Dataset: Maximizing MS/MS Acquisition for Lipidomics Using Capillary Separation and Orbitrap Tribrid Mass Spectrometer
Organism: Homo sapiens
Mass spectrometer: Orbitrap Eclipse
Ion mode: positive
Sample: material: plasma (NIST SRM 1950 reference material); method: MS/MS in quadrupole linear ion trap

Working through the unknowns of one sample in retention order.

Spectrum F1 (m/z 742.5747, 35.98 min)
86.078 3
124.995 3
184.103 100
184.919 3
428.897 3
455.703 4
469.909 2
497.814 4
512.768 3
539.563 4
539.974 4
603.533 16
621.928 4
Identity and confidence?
Tentative composition C42H81NO7P+. Some main peaks are unassigned, so the spectrum may be mixed.

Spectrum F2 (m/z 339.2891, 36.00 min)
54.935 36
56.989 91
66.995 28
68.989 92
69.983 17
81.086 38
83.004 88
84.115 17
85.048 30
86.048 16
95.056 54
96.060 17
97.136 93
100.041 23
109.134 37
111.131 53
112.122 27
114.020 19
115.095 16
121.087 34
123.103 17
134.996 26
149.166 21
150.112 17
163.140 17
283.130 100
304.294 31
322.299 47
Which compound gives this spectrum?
No confident formula. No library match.

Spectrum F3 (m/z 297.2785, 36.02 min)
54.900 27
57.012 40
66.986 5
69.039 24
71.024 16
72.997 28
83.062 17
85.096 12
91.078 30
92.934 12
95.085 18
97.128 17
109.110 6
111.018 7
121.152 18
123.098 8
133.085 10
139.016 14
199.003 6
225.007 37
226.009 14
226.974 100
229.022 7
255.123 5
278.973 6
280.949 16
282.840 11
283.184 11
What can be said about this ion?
No confident formula. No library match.
